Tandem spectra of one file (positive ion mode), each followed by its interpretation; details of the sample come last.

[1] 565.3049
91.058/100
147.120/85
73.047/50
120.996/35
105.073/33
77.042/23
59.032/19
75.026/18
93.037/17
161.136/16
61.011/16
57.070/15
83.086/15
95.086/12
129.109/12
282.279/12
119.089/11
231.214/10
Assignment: By mass alone: 95.086 C7H11+, 83.086 C6H11+, 57.070 C4H9+. Retention time: 196 s.

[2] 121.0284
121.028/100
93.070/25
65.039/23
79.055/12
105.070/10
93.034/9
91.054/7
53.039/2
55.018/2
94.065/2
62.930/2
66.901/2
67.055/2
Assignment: The ion is C7H5O2+. Retention time: 198 s.

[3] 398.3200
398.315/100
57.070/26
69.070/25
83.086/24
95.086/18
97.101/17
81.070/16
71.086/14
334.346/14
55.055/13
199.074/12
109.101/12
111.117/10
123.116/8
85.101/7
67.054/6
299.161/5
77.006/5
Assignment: By mass alone: 123.116 C9H15+, 111.117 C8H15+, 109.101 C8H13+, 97.101 C7H13+, 95.086 C7H11+, 85.101 C6H13+, 83.086 C6H11+, 81.070 C6H9+, 71.086 C5H11+, 69.070 C5H9+, 67.054 C5H7+, 57.070 C4H9+, 55.055 C4H7+. Retention time: 199 s.

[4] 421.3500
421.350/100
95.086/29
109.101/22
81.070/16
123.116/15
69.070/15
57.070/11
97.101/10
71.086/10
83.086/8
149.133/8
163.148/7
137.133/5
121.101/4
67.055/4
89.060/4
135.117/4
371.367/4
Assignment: Candidate ion formulas, none certain: C27H49OS+ 0.54. Assuming C27H49OS+: fragments: 371.367 C27H47+, 163.148 C12H19+, 149.133 C11H17+, 137.133 C10H17+, 135.117 C10H15+, 123.116 C9H15+, 121.101 C9H13+, 109.101 C8H13+, 97.101 C7H13+, 95.086 C7H11+, 83.086 C6H11+, 81.070 C6H9+, 71.086 C5H11+, 69.070 C5H9+, 67.055 C5H7+, 57.070 C4H9+. Retention time: 199 s.

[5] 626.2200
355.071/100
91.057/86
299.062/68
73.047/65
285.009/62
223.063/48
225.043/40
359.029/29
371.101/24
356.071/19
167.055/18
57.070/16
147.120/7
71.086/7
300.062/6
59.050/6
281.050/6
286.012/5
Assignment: Reads as siloxane background ion. Retention time: 200 s.

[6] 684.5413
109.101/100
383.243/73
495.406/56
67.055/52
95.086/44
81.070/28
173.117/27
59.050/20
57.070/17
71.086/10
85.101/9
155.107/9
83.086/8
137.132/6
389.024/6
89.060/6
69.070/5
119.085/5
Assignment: Tentative composition C39H74NO8+. Retention time: 200 s.
Peaks:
57.070 C4H9+
59.050 C3H7O+
67.055 C5H7+
69.070 C5H9+
71.086 C5H11+
81.070 C6H9+
83.086 C6H11+
85.101 C6H13+
95.086 C7H11+
109.101 C8H13+
119.085 C9H11+
137.132 C10H17+
155.107 C9H15O2+
173.117 C9H17O3+
383.243 C21H35O6+
495.406 C30H55O5+

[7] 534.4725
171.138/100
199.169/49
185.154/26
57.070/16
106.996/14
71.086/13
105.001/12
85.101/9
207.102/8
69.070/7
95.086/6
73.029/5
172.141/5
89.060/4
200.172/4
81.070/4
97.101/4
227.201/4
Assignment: Candidate ion formulas, none certain: C30H64NO6+ 0.61. The first would be C30H60O6 as [M+NH4]+. Assuming C30H64NO6+: fragment formulas: 199.169 C12H23O2+, 185.154 C11H21O2+, 171.138 C10H19O2+, 95.086 C7H11+, 85.101 C6H13+, 81.070 C6H9+, 73.029 C3H5O2+, 71.086 C5H11+, 69.070 C5H9+, 57.070 C4H9+. Retention time: 200 s.

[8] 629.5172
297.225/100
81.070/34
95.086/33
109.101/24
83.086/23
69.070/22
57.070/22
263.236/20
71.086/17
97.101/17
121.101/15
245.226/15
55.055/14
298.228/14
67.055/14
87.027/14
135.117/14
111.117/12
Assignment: Candidate ion formulas, none certain: C37H73O5S+ 0.11. By mass alone: 135.117 C10H15+, 121.101 C9H13+, 111.117 C8H15+, 109.101 C8H13+, 97.101 C7H13+, 95.086 C7H11+, 83.086 C6H11+, 81.070 C6H9+, 71.086 C5H11+, 69.070 C5H9+, 67.055 C5H7+, 57.070 C4H9+, 55.055 C4H7+. Retention time: 201 s.

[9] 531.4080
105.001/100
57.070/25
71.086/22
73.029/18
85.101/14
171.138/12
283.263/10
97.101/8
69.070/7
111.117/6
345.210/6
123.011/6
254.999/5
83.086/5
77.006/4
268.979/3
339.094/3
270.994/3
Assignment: Likely CCCCCCCCCCCCOC(=O)CCSCCC(=O)OCCCCCCC(O)CCCCC or a close isomer (C30H58O5S, [M+H]+). Likely class: Carboxylic acids and derivatives. Retention time: 201 s.
Peaks:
57.070 C4H9+
69.070 C5H9+
71.086 C5H11+
73.029 C3H5O2+
83.086 C6H11+
85.101 C6H13+
97.101 C7H13+
105.001 C3H5O2S+
111.117 C8H15+
123.011 C3H7O3S+
171.138 C10H19O2+
283.263 C18H35O2+
345.210 C18H33O4S+
Chance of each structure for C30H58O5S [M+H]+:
Didodecyl 3,3'-sulphinylbispropionate, CCCCCCCCCCCCOC(=O)CC[S+]([O-])CCC(=O)OCCCCCCCCCCCC 0.30
CCCCCCCCCCCCOC(=O)CCSCCC(=O)OCCCCCCC(O)CCCCC 0.05
CCCCCCCCCCCCOC(=O)CCSCC(O)C(=O)OCCCCCCCCCCCC 0.04
CC(C)CCCCCCCCCOC(=O)CC[S+]([O-])CCC(=O)OCCCCCCCCCC(C)C (in silico) 0.03
CCCCCCCCCCCCOC(=O)CCSCCC(=O)OCCCCCCCCCCCCO (in silico) 0.03
something else 0.55

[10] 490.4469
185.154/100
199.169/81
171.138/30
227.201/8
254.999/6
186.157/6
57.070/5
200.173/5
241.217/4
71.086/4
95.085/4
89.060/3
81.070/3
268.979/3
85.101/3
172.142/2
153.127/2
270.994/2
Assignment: Candidate ion formulas, none certain: C28H60NO5+ 0.63. The first would be C28H56O5 as [M+NH4]+. Assuming C28H60NO5+: fragment formulas: 241.217 C15H29O2+, 227.201 C14H27O2+, 199.169 C12H23O2+, 185.154 C11H21O2+, 171.138 C10H19O2+, 71.086 C5H11+, 57.070 C4H9+. Retention time: 201 s.

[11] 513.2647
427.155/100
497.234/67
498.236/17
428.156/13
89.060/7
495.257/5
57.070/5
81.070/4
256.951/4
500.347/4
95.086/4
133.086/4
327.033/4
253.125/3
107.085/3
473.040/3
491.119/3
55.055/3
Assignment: Tentative composition C34H33N4O+. Retention time: 202 s.
Peaks:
57.070 C4H9+
81.070 C6H9+
427.155 C28H19N4O+ (loss of C6H14)
497.234 C33H29N4O+ (loss of CH4)

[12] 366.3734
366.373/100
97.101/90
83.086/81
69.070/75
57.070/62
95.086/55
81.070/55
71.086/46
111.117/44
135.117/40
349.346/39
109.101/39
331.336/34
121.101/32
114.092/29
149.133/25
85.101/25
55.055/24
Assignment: Likely formula C24H47NO ([M+H]+, ion C24H48NO+). Likely class: Fatty Acyls. Retention time: 202 s.
Peaks:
55.055 C4H7+
57.070 C4H9+
69.070 C5H9+
71.086 C5H11+
81.070 C6H9+
83.086 C6H11+
85.101 C6H13+
95.086 C7H11+
97.101 C7H13+
109.101 C8H13+
111.117 C8H15+
114.092 C6H12NO+
121.101 C9H13+
135.117 C10H15+
149.133 C11H17+
331.336 C24H43+ (loss of H2O + NH3)
349.346 C24H45O+ (loss of NH3)
366.373 precursor

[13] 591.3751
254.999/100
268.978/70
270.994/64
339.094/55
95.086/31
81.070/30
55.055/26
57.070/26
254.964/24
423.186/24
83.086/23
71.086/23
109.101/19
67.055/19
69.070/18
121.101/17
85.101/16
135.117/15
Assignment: By mass alone: 135.117 C10H15+, 121.101 C9H13+, 109.101 C8H13+, 95.086 C7H11+, 85.101 C6H13+, 83.086 C6H11+, 81.070 C6H9+, 71.086 C5H11+, 69.070 C5H9+, 67.055 C5H7+, 57.070 C4H9+, 55.055 C4H7+. Retention time: 202 s.

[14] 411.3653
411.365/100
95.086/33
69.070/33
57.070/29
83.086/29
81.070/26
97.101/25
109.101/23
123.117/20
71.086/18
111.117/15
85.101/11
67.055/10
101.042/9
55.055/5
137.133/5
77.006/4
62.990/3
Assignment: Candidate ion formulas, none certain: C26H51OS+ 0.64. Assuming C26H51OS+: peaks explained: 137.133 C10H17+, 123.117 C9H15+, 111.117 C8H15+, 109.101 C8H13+, 101.042 C5H9S+, 97.101 C7H13+, 95.086 C7H11+, 85.101 C6H13+, 83.086 C6H11+, 81.070 C6H9+, 77.006 C2H5OS+, 71.086 C5H11+, 69.070 C5H9+, 67.055 C5H7+, 62.990 CH3OS+, 57.070 C4H9+, 55.055 C4H7+. Retention time: 203 s.

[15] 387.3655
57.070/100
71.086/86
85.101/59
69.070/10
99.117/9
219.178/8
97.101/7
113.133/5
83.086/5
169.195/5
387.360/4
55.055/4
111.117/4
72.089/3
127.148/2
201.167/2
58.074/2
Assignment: Likely formula C24H50OS ([M+H]+, ion C24H51OS+). Retention time: 204 s.
Peaks:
57.070 C4H9+
69.070 C5H9+
71.086 C5H11+
83.086 C6H11+
85.101 C6H13+
97.101 C7H13+
99.117 C7H15+
113.133 C8H17+
169.195 C12H25+
219.178 C12H27OS+
Chance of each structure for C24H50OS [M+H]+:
1-dodecylsulfinyldodecane, CCCCCCCCCCCCS(=O)CCCCCCCCCCCC 0.49
5-dodecan-5-ylsulfinyldodecane, CCCCCCCC(CCCC)S(=O)C(CCCC)CCCCCCC 0.06
something else 0.45

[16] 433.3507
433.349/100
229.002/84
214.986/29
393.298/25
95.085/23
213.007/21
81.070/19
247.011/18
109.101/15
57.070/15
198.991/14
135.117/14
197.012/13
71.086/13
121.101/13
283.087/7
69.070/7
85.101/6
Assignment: By mass alone: 135.117 C10H15+, 121.101 C9H13+, 109.101 C8H13+, 95.085 C7H11+, 85.101 C6H13+, 81.070 C6H9+, 71.086 C5H11+, 69.070 C5H9+, 57.070 C4H9+. Retention time: 204 s.

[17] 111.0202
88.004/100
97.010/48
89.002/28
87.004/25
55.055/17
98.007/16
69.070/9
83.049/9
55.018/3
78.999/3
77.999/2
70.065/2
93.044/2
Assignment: Unassigned. Retention time: 204 s.

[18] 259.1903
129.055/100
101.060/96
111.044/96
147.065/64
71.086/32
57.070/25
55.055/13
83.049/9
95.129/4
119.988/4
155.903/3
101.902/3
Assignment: Likely Mono(2-ethylhexyl) adipate, CCCCC(CC)COC(=O)CCCCC(=O)O or a close isomer (C14H26O4, [M+H]+). Likely class: Fatty Acyls. Retention time: 205 s.
Peaks:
55.055 C4H7+
57.070 C4H9+
71.086 C5H11+
83.049 C5H7O+
101.060 C5H9O2+
111.044 C6H7O2+
129.055 C6H9O3+
147.065 C6H11O4+
Chance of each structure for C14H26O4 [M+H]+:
Mono(2-ethylhexyl) adipate, CCCCC(CC)COC(=O)CCCCC(=O)O 0.20
Diisobutyl adipate, CC(C)COC(=O)CCCCC(=O)OCC(C)C 0.04
something else 0.76

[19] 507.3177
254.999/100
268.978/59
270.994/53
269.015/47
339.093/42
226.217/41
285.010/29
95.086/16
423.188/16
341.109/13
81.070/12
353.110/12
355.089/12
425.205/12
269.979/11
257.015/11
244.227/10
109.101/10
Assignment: By mass alone: 109.101 C8H13+, 95.086 C7H11+, 81.070 C6H9+. Retention time: 205 s.

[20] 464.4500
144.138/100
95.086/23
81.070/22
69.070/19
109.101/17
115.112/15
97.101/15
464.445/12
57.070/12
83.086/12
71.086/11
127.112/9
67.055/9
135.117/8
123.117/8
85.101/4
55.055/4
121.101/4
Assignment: By mass alone: 144.138 C8H18NO+, 135.117 C10H15+, 127.112 C8H15O+, 123.117 C9H15+, 115.112 C7H15O+, 109.101 C8H13+, 97.101 C7H13+, 95.086 C7H11+, 83.086 C6H11+, 81.070 C6H9+, 71.086 C5H11+, 69.070 C5H9+, 67.055 C5H7+, 57.070 C4H9+. Retention time: 206 s.

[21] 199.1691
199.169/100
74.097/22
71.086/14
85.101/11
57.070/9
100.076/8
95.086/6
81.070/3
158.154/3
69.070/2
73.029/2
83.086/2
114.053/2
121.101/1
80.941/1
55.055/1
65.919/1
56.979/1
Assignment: The ion is C12H23O2+. Retention time: 206 s.
Peaks:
55.055 C4H7+
57.070 C4H9+
69.070 C5H9+
71.086 C5H11+
73.029 C3H5O2+
81.070 C6H9+
83.086 C6H11+
85.101 C6H13+
95.086 C7H11+
121.101 C9H13+ (loss of C3H10O2)
199.169 precursor

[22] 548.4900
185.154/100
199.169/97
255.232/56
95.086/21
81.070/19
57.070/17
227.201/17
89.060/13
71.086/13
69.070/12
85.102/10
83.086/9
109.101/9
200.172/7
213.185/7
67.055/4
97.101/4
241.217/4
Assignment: Candidate ion formulas, none certain: C31H66NO6+ 0.30. By mass alone: 109.101 C8H13+, 95.086 C7H11+, 89.060 C4H9O2+, 85.102 C6H13+, 83.086 C6H11+, 81.070 C6H9+, 71.086 C5H11+, 69.070 C5H9+, 57.070 C4H9+. Retention time: 207 s.

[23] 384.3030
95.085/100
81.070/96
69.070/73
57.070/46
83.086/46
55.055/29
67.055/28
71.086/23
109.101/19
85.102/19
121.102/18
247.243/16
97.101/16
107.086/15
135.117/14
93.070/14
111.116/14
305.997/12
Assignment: Candidate ion formulas, none certain: C22H43NO2P+ 0.08. By mass alone: 135.117 C10H15+, 121.102 C9H13+, 111.116 C8H15+, 109.101 C8H13+, 107.086 C8H11+, 97.101 C7H13+, 95.085 C7H11+, 93.070 C7H9+, 85.102 C6H13+, 83.086 C6H11+, 81.070 C6H9+, 71.086 C5H11+, 69.070 C5H9+, 67.055 C5H7+, 57.070 C4H9+, 55.055 C4H7+. Retention time: 207 s.

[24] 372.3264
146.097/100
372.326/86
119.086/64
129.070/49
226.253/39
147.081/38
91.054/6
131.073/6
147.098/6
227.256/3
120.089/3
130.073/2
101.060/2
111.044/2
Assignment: Tentative composition C25H42NO+. Retention time: 208 s.
Peaks:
91.054 C7H7+
119.086 C9H11+
129.070 C10H9+
146.097 C10H12N+
147.081 C10H11O+
226.253 C15H32N+
372.326 precursor
Chance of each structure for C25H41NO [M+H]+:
CCCCCC(C)(C)N1CCc2cc(C)ccc2C1C(=O)C(C)(C)CCC 0.13
something else 0.87

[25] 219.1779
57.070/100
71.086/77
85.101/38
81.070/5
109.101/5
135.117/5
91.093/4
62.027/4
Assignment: Tentative composition C12H27OS+. This spectrum alone may not be enough to confirm it. Retention time: 208 s.
Peaks:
57.070 C4H9+
71.086 C5H11+
81.070 C6H9+
85.101 C6H13+
109.101 C8H13+

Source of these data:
Acquired on: Q Exactive
Sample metadata: run type: blank
Project: ABX 3D Mouse Plates 22-28
